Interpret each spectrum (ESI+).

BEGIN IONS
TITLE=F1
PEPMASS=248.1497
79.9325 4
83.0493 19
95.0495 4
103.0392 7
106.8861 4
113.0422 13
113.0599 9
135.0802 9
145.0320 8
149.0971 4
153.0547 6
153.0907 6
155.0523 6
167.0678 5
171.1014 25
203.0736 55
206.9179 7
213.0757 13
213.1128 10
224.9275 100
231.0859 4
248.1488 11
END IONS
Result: Ion formula probably C11H22NO5+. This scan alone may not settle the call. Some main peaks are unassigned, so the spectrum may be mixed. Retention time: 2.0 min.

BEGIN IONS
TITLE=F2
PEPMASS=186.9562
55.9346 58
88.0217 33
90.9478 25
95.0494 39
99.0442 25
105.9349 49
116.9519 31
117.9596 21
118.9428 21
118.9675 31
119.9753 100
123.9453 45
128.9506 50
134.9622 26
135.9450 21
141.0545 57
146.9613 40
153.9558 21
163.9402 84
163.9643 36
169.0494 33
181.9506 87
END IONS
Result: Likely inorganic or metal-containing ion. Retention time: 2.0 min.

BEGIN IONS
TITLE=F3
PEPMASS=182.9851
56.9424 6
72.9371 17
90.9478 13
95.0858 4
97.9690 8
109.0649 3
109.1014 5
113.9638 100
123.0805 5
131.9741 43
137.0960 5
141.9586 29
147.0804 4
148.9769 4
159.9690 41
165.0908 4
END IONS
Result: Likely inorganic or metal-containing ion. Retention time: 2.1 min.

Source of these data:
Species named by the depositors: Cyanobacteria
Mass spectrometer: Q Exactive
Study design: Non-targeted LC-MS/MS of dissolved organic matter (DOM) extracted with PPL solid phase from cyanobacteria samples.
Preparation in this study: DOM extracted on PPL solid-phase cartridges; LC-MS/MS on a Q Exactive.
Material: dissolved organic matter PPL extract
Extract: PPL solid phase extraction
Dataset: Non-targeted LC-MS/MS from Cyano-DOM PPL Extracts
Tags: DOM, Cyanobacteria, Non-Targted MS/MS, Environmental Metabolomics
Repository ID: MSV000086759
